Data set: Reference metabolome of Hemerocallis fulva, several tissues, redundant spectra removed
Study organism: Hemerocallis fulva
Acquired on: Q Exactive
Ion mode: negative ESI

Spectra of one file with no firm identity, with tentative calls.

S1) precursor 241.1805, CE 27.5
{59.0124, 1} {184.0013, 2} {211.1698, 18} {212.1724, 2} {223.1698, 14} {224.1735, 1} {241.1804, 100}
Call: Ion C14H25O3-, likely [M-H]- of C14H26O3; structure open. Confidence 0.98.
Peak formulas, by exact mass: m/z 241.1804 C14H25O3- precursor; m/z 223.1698 C14H23O2- (H2O lost); m/z 211.1698 C13H23O2- (CH2O lost)

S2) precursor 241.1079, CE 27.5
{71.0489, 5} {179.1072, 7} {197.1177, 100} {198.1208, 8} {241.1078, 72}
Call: Best ion formula, uncertain: C12H17O5-. This spectrum alone may not be enough to confirm it. Confidence 0.75.
Peak formulas, by exact mass: m/z 241.1078 C12H17O5- precursor; m/z 197.1177 C11H17O3- (CO2 lost); m/z 179.1072 C11H15O2- (CH2O3 lost)

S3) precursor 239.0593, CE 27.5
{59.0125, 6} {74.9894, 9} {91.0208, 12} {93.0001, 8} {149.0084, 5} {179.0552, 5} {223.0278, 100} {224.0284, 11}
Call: Tentative formulas, best first: C8H15O6S- (score 0.18, explains 33%). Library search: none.

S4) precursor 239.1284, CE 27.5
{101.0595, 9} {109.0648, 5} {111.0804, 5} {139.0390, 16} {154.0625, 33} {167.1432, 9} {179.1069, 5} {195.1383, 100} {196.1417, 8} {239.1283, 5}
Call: Precursor loses CO2 to 195.1383. Low-mass fragments fit 154.0625 C6H8N3O2-. No formula scored well. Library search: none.

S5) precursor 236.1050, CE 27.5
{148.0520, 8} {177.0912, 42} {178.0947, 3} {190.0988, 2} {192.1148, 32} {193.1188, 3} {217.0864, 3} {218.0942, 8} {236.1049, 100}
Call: Precursor loses H2O to 218.0942, CO2 to 192.1148. No formula scored well. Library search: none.

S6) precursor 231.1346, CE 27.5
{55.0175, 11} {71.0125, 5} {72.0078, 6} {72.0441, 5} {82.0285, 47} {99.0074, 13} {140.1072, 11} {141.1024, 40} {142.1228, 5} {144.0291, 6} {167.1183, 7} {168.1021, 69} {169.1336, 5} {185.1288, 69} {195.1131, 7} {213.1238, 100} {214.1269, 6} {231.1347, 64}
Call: Precursor loses H2O to 213.1238, CH2O2 to 185.1288. No formula scored well. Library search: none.

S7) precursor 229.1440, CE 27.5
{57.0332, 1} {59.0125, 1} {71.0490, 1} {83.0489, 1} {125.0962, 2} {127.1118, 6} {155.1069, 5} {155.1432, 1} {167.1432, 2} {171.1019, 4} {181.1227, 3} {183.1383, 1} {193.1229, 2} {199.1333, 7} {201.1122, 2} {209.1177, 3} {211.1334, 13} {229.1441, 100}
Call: Precursor loses H2O to 211.1334, C2H4 to 201.1122, CH2O to 199.1333, 2 H2O to 193.1229. No formula scored well. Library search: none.

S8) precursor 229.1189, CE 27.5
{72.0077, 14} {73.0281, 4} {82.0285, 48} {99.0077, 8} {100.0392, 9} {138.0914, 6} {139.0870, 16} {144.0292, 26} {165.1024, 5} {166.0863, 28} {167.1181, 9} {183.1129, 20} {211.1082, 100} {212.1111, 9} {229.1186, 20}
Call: Precursor loses H2O to 211.1082, CH2O2 to 183.1129. No formula scored well. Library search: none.

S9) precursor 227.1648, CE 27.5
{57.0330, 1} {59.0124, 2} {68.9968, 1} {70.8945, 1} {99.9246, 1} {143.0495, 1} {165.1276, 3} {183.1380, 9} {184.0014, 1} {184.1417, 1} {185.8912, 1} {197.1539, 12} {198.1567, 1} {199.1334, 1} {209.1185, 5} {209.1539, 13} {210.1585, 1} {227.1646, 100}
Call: Precursor loses H2O to 209.1539, CH2O to 197.1539. No formula scored well. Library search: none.

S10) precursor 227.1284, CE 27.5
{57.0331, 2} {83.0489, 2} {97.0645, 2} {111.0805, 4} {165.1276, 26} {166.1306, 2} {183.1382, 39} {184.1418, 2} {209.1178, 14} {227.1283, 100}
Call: Best ion formula, uncertain: C12H19O4-. This spectrum alone may not be enough to confirm it. Confidence 0.73.
Peak formulas, by exact mass: m/z 227.1283 C12H19O4- precursor; m/z 209.1178 C12H17O3- (H2O lost); m/z 183.1382 C11H19O2- (CO2 lost)

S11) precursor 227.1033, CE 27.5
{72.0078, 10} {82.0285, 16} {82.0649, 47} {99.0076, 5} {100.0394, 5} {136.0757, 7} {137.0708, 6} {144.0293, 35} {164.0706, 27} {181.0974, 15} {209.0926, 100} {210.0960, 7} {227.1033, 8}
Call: Precursor loses H2O to 209.0926, CH2O2 to 181.0974. No formula scored well. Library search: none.

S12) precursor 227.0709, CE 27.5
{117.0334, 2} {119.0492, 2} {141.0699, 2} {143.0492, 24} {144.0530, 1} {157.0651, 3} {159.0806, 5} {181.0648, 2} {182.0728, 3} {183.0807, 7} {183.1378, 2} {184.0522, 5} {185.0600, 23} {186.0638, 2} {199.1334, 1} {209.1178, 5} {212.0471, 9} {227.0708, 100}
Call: Precursor loses C2H2O to 185.0600, CO2 to 183.0807, C3H2O3 to 141.0699. No formula scored well. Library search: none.

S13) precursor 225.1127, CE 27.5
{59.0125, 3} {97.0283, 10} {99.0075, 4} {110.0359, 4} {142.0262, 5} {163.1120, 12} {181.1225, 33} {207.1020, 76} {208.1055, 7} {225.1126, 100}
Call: Best ion formula, uncertain: C12H17O4-. This spectrum alone may not be enough to confirm it. Confidence 0.61.
Peak formulas, by exact mass: m/z 225.1126 C12H17O4- precursor; m/z 207.1020 C12H15O3- (H2O lost)

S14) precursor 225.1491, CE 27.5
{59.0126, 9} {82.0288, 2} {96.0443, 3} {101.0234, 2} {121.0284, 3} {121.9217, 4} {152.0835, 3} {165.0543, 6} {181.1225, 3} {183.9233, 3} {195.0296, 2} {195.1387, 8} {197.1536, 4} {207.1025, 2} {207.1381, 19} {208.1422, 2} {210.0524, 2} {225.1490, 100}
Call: Best ion formula, uncertain: C13H21O3-.

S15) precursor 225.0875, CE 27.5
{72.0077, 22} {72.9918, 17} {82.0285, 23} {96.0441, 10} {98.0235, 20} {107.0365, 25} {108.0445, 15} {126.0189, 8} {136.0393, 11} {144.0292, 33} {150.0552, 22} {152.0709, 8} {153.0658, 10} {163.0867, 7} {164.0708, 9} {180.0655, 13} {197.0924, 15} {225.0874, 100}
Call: Precursor loses CO to 197.0924, CH3NO to 180.0655, C2H5NO2 to 150.0552, C5H7NO3 to 96.0441. Low-mass fragments fit 107.0365 C4H3N4-. No formula scored well. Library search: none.

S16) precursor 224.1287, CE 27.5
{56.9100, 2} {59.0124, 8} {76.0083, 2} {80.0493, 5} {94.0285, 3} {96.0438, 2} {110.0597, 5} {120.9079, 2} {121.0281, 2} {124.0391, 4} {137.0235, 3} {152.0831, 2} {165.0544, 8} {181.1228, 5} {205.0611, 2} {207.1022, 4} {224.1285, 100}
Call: Precursor loses NH3 to 207.1022, HNCO to 181.1228, C3H9N to 165.0544. Low-mass fragments fit 152.0831 C7H10N3O-. No formula scored well. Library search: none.

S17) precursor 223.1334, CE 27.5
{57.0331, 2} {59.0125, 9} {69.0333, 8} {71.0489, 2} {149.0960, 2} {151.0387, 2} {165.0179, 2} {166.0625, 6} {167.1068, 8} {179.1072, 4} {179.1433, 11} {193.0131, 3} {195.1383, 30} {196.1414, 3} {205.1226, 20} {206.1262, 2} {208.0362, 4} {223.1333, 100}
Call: Precursor loses H2O to 205.1226, CO to 195.1383, CO2 to 179.1433. No formula scored well. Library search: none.

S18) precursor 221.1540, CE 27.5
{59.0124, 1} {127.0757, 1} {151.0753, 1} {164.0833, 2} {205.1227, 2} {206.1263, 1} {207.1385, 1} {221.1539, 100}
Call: Ion formula C14H21O2-; adduct and structure open.

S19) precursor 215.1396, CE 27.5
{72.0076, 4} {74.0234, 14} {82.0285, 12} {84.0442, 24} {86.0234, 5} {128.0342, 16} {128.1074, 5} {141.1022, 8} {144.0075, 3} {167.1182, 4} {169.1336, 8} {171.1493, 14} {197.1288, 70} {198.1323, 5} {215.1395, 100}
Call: Precursor loses H2O to 197.1288, CO2 to 171.1493, CH2O2 to 169.1336. No formula scored well. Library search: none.

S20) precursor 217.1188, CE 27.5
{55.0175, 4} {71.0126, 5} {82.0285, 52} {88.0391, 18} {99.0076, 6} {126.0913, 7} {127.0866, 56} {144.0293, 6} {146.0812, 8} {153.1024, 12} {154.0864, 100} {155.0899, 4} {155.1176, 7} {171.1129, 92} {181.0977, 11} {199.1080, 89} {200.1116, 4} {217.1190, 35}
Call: Precursor loses H2O to 199.1080, 2 H2O to 181.0977, CH2O2 to 171.1129, CH2O2 + H2O to 153.1024. No formula scored well. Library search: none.

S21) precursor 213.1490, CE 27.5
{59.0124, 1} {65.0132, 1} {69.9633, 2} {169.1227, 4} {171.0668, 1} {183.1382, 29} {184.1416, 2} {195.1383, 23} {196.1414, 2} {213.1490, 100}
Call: Precursor loses H2O to 195.1383, CH2O to 183.1382. No formula scored well. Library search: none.

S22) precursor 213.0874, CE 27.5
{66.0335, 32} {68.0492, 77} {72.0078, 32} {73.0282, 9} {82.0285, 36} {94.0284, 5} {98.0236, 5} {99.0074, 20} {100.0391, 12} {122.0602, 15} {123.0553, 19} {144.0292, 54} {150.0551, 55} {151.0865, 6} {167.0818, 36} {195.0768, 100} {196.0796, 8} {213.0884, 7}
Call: Precursor loses H2O to 195.0768, CH2O2 to 167.0818. No formula scored well. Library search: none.

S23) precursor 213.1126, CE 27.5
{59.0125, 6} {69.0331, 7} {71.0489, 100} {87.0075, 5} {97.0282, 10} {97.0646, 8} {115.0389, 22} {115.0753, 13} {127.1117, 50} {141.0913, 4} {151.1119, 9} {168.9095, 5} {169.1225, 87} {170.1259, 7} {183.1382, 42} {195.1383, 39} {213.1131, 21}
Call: Precursor loses CO2 to 169.1225, C3H2O3 to 127.1117. No formula scored well. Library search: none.

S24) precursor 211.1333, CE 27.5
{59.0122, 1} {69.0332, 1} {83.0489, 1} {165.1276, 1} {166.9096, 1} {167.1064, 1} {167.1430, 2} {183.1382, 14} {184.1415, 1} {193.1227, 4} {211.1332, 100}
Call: Precursor loses H2O to 193.1227, CO to 183.1382, CO2 to 167.1430. No formula scored well. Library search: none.

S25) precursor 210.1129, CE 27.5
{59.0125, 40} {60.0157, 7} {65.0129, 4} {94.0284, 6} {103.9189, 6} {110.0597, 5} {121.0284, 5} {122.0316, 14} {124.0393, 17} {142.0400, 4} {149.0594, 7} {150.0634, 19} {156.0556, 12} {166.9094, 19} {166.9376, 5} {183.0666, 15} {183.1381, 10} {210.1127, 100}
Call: No formula scored well. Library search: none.
